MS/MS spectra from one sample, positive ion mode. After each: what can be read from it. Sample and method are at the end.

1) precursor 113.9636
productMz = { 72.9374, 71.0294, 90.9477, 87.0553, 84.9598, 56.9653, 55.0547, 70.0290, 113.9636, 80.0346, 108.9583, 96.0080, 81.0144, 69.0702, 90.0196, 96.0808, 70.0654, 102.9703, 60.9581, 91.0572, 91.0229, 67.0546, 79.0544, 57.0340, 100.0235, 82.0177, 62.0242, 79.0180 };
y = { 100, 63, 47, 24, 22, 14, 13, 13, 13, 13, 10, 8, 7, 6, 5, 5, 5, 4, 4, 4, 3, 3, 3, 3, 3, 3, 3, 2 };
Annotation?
Reads as iron adduct ion (FeC2H4NO+). A better scan would help confirm this. RT = 2.1 min

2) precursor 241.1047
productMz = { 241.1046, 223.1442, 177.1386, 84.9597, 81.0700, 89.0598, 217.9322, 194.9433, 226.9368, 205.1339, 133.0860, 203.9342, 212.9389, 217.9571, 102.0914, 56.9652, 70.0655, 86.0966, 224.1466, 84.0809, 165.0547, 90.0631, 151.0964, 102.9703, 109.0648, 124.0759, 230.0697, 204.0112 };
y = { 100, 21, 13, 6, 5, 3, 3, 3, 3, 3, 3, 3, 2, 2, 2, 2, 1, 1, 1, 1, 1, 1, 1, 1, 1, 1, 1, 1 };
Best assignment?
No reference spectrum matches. No confident formula. Small ions: 102.0914 C5H12NO+, 89.0598 C4H9O2+, 86.0966 C5H12N+, 84.0809 C5H10N+, 81.0700 C6H9+, 70.0655 C4H8N+. Often a marker: 89.0598 (polyethylene glycol unit); isomers are possible. RT = 2.1 min

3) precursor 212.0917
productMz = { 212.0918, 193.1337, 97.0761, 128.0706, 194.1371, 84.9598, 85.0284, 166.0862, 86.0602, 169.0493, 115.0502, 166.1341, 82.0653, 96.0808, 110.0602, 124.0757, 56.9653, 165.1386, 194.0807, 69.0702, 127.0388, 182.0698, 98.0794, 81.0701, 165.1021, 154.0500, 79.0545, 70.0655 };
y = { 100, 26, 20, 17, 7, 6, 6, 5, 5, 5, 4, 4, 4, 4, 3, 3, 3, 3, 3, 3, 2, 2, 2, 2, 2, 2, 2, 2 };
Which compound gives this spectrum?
C10H14NO4+; most likely C10H13NO4 as [M+H]+. No structure assigned. RT = 2.1 min

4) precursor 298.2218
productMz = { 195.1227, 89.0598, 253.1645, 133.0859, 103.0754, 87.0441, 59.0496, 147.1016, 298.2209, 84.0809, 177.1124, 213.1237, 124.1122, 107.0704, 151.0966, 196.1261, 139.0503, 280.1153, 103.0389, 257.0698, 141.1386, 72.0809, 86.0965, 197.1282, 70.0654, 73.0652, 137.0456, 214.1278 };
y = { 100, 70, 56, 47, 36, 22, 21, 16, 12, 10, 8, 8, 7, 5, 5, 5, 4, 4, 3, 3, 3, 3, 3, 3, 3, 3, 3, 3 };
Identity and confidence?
Best ion formula, uncertain: C13H32NO6+. RT = 2.1 min.
Peaks:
- m/z 59.0496 C3H7O+
- m/z 87.0441 C4H7O2+
- m/z 89.0598 C4H9O2+
- m/z 103.0754 C5H11O2+
- m/z 107.0704 C4H11O3+
- m/z 147.1016 C7H15O3+
- m/z 151.0966 C6H15O4+
- m/z 195.1227 C8H19O5+
- m/z 253.1645 C11H25O6+
- m/z 298.2209 C13H32NO6+ (precursor)

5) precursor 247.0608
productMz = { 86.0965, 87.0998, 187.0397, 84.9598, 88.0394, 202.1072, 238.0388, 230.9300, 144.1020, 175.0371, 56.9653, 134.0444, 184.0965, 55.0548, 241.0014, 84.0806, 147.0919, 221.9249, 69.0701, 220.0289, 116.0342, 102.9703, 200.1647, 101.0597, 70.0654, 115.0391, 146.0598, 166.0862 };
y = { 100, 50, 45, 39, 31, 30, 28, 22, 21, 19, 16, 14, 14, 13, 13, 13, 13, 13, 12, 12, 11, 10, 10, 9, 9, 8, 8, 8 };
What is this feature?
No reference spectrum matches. No confident formula. Losses from the precursor: C2H4O2 to 187.0397. Small ions: 116.0342 C4H6NO3+, 115.0391 C5H7O3+, 88.0394 C3H6NO2+, 86.0965 C5H12N+, 84.0806 C5H10N+, 70.0654 C4H8N+. Often a marker: 86.0965 (leucine or isoleucine immonium); isomers are possible. RT = 2.0 min

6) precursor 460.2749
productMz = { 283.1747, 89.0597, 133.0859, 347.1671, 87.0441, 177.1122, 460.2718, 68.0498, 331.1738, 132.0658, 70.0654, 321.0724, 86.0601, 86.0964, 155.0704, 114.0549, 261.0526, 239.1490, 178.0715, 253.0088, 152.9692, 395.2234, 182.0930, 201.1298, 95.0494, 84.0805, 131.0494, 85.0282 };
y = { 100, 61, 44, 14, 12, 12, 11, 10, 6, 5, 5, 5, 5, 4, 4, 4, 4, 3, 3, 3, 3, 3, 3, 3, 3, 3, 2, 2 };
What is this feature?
Best ion formula, uncertain: C19H42NO11+. RT = 2.0 min.
Peaks:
- m/z 87.0441 C4H7O2+
- m/z 89.0597 C4H9O2+
- m/z 155.0704 C8H11O3+
- m/z 177.1122 C8H17O4+
- m/z 283.1747 C12H27O7+
- m/z 331.1738 C16H27O7+
- m/z 460.2718 C19H42NO11+ (precursor)
Possible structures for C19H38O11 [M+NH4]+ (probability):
- 0.12 O=C(O)CCOCCOCCOCCOCCOCCOCCOCCOCCO
- 0.05 OCCOCCOCCOCCOCCOCCOC1CC(CO)C(O)C(O)C1O (in silico)
- 0.83 not listed

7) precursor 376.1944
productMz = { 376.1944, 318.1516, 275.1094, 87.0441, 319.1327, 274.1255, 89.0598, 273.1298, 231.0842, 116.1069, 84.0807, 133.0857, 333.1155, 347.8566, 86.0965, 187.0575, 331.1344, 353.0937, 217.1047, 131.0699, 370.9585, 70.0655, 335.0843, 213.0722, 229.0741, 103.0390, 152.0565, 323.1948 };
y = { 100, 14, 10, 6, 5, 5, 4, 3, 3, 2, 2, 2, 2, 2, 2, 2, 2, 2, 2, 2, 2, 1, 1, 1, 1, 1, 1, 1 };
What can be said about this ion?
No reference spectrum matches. No confident formula. Small ions: 116.1069 C6H14NO+, 103.0390 C4H7O3+, 89.0598 C4H9O2+, 87.0441 C4H7O2+, 86.0965 C5H12N+, 84.0807 C5H10N+, 70.0655 C4H8N+. Often a marker: 89.0598 (polyethylene glycol unit), 84.0807 (lysine or pipecolate immonium); isomers are possible. RT = 2.1 min

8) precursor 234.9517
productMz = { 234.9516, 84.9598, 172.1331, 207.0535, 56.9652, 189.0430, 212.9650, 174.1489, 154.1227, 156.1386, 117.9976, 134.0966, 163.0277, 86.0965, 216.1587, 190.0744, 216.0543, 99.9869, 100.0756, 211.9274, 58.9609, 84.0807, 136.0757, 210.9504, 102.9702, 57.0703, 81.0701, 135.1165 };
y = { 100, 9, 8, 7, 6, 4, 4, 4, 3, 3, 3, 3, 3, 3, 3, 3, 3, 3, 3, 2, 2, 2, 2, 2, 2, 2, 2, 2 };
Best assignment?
Likely inorganic or metal-containing ion. A better scan would help confirm this. RT = 2.0 min

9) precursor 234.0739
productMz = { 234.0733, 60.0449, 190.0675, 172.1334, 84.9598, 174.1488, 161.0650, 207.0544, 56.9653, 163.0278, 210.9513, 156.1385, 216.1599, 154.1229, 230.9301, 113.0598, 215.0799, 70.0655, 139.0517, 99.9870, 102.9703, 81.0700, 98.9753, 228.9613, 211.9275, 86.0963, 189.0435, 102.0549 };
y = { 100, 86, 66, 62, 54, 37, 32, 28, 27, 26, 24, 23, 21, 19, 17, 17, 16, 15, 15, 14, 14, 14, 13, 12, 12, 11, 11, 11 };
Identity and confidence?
The ion is C10H13NNaO4+. Another ion of the same compound would help confirm this. RT = 2.1 min

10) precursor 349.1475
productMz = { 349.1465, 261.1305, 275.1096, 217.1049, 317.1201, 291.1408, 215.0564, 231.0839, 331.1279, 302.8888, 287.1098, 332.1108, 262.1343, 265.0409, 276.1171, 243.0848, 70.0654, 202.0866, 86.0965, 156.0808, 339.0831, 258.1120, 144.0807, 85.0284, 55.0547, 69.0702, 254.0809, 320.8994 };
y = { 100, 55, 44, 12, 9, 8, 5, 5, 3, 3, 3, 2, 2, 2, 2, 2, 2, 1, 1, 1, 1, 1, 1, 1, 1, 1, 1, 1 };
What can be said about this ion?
C13H26NaO9+; most likely C13H26O9 as [M+Na]+. No structure assigned. Another ion of the same compound would help confirm this. RT = 2.0 min.
Peaks:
- m/z 217.1049 C8H18NaO5+
- m/z 231.0839 C8H16NaO6+
- m/z 261.1305 C10H22NaO6+
- m/z 275.1096 C10H20NaO7+
- m/z 287.1098 C11H20NaO7+
- m/z 291.1408 C11H24NaO7+
- m/z 317.1201 C12H22NaO8+
- m/z 349.1465 C13H26NaO9+ (precursor)

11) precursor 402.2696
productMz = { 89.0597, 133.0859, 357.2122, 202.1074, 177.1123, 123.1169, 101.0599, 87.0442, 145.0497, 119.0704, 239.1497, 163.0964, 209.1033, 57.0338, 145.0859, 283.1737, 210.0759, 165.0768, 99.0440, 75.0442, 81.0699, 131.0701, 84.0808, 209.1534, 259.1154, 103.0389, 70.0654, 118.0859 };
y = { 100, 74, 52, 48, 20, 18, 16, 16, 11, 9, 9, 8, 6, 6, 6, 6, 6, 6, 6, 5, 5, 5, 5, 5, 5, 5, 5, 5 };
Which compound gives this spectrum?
Best ion formula, uncertain: C17H40NO9+. RT = 2.0 min.
Peaks:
- m/z 57.0338 C3H5O+
- m/z 75.0442 C3H7O2+
- m/z 81.0699 C6H9+
- m/z 87.0442 C4H7O2+
- m/z 89.0597 C4H9O2+
- m/z 99.0440 C5H7O2+
- m/z 101.0599 C5H9O2+
- m/z 103.0389 C4H7O3+
- m/z 119.0704 C5H11O3+
- m/z 123.1169 C9H15+
- m/z 131.0701 C6H11O3+
- m/z 145.0497 C6H9O4+
- m/z 145.0859 C7H13O3+
- m/z 163.0964 C7H15O4+
- m/z 177.1123 C8H17O4+
- m/z 202.1074 C9H16NO4+
- m/z 209.1534 C13H21O2+
- m/z 239.1497 C10H23O6+
- m/z 357.2122 C15H33O9+

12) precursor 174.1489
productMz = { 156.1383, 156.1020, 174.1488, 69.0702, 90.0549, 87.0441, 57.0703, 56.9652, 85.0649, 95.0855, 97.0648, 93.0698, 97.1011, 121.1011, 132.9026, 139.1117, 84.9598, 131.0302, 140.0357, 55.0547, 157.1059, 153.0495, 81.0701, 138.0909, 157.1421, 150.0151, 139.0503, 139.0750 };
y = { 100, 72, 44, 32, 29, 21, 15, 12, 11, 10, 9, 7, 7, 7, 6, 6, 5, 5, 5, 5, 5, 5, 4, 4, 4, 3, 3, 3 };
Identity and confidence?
[M+H]+ of C9H19NO2; best candidate, uncertain: 9-aminononanoic acid, NCCCCCCCCC(=O)O. RT = 2.0 min.
Peaks:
- m/z 55.0547 C4H7+
- m/z 57.0703 C4H9+
- m/z 69.0702 C5H9+
- m/z 81.0701 C6H9+
- m/z 85.0649 C5H9O+
- m/z 87.0441 C4H7O2+
- m/z 90.0549 C3H8NO2+
- m/z 93.0698 C7H9+
- m/z 95.0855 C7H11+
- m/z 97.0648 C6H9O+
- m/z 97.1011 C7H13+
- m/z 121.1011 C9H13+
- m/z 139.1117 C9H15O+
- m/z 156.1383 C9H18NO+
- m/z 174.1488 C9H20NO2+ (precursor)
Possible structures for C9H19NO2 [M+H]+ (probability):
- 0.61 9-aminononanoic acid, NCCCCCCCCC(=O)O
- 0.39 not listed

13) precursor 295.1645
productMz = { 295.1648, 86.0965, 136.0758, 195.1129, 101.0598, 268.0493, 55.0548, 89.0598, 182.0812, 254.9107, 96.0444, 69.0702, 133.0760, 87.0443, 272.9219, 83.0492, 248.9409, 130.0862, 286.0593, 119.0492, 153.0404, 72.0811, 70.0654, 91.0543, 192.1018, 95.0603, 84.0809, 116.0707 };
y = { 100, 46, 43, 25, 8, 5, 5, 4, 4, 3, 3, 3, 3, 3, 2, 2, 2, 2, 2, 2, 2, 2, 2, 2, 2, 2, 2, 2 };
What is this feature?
C15H23N2O4+; most likely C15H22N2O4 as [M+H]+. No structure assigned. RT = 2.1 min.
Peaks:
- m/z 55.0548 C4H7+
- m/z 69.0702 C5H9+
- m/z 70.0654 C4H8N+
- m/z 72.0811 C4H10N+
- m/z 83.0492 C5H7O+
- m/z 86.0965 C5H12N+
- m/z 87.0443 C4H7O2+
- m/z 91.0543 C7H7+
- m/z 96.0444 C5H6NO+
- m/z 101.0598 C5H9O2+
- m/z 119.0492 C8H7O+
- m/z 130.0862 C6H12NO2+
- m/z 136.0758 C8H10NO+
- m/z 182.0812 C9H12NO3+
- m/z 195.1129 C10H15N2O2+
- m/z 295.1648 C15H23N2O4+ (precursor)

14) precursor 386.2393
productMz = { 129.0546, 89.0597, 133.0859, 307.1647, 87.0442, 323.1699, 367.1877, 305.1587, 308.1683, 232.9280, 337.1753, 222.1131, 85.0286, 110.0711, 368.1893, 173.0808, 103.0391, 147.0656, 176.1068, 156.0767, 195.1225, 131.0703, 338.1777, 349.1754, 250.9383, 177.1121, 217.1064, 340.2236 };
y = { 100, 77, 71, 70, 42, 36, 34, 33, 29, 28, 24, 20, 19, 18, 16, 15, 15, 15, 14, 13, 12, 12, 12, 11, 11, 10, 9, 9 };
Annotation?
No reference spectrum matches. Tentative formulas, best first: C17H32N5O5+ (score 0.08, explains 76%). Small ions: 156.0767 C6H10N3O2+, 131.0703 C6H11O3+, 129.0546 C6H9O3+, 110.0711 C5H8N3+, 103.0391 C4H7O3+, 89.0597 C4H9O2+, 87.0442 C4H7O2+, 85.0286 C4H5O2+. Often a marker: 110.0711 (histidine immonium), 89.0597 (polyethylene glycol unit); isomers are possible. RT = 2.0 min

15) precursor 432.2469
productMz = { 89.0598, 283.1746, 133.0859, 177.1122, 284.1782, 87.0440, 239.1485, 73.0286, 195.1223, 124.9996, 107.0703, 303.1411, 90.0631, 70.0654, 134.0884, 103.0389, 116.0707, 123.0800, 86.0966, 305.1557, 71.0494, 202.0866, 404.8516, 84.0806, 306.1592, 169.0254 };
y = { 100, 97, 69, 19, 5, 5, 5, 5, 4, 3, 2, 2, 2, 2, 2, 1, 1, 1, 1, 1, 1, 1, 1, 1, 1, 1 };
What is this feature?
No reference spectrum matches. No confident formula. Small ions: 89.0598 C4H9O2+. Often a marker: 89.0598 (polyethylene glycol unit); isomers are possible. RT = 2.0 min

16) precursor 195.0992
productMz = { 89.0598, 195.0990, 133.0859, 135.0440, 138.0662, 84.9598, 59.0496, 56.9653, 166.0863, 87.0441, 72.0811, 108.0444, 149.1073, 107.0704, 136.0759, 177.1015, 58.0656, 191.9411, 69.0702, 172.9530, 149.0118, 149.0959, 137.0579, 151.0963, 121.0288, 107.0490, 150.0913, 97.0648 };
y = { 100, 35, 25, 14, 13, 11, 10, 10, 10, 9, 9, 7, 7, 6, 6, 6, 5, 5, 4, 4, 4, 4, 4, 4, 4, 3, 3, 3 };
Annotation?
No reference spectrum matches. No confident formula. Small ions: 149.1073 C9H13N2+, 138.0662 C6H8N3O+, 136.0759 C8H10NO+, 107.0704 C4H11O3+, 89.0598 C4H9O2+, 87.0441 C4H7O2+, 72.0811 C4H10N+, 59.0496 C3H7O+, 58.0656 C3H8N+. Often a marker: 89.0598 (polyethylene glycol unit); isomers are possible. RT = 2.1 min

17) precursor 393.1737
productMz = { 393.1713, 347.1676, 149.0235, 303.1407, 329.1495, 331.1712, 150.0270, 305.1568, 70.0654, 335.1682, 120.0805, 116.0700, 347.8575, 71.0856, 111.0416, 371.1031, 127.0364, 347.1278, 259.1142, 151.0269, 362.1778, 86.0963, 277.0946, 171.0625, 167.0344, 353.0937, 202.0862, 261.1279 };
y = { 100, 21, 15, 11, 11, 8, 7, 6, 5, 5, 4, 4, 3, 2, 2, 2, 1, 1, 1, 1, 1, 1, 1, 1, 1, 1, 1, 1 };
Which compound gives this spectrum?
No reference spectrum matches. No confident formula. Losses from the precursor: CH2O2 to 347.1676. Small ions: 120.0805 C8H10N+, 116.0700 C5H10NO2+, 86.0963 C5H12N+, 71.0856 C5H11+, 70.0654 C4H8N+. Often a marker: 120.0805 (phenylalanine immonium), 70.0654 (proline immonium); isomers are possible. RT = 2.1 min

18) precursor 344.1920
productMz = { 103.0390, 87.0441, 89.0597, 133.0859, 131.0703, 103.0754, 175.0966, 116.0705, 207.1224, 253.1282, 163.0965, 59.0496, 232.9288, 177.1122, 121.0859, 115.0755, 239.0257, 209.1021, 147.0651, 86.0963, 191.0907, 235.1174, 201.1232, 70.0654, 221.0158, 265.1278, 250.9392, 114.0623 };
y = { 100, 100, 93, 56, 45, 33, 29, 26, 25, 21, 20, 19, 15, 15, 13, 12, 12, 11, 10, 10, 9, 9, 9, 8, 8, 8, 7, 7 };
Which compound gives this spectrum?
Best ion formula, uncertain: C13H30NO9+. RT = 2.0 min.
Peaks:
- m/z 59.0496 C3H7O+
- m/z 87.0441 C4H7O2+
- m/z 89.0597 C4H9O2+
- m/z 103.0390 C4H7O3+
- m/z 103.0754 C5H11O2+
- m/z 115.0755 C6H11O2+
- m/z 121.0859 C5H13O3+
- m/z 131.0703 C6H11O3+
- m/z 147.0651 C6H11O4+
- m/z 163.0965 C7H15O4+
- m/z 175.0966 C8H15O4+
- m/z 177.1122 C8H17O4+
- m/z 207.1224 C9H19O5+
- m/z 209.1021 C8H17O6+
- m/z 235.1174 C10H19O6+
- m/z 253.1282 C10H21O7+
- m/z 265.1278 C11H21O7+

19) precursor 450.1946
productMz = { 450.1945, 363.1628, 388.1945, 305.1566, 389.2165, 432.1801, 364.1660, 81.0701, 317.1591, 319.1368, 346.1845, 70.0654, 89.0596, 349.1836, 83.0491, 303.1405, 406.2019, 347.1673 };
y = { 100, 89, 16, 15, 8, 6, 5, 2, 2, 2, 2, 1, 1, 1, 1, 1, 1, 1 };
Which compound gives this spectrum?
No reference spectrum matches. Tentative formulas, best first: C23H32NO6S+ (score 0.42, explains 80%). RT = 2.1 min

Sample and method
Sample origin: Homo sapiens
Mass spectrometer: Q Exactive
Study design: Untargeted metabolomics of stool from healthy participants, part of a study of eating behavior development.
Material: stool
Clinical group: healthy
Method: C18 RP-UHPLC, Q Exactive, positive mode
Extract: ethanol-water (9:1)
Title: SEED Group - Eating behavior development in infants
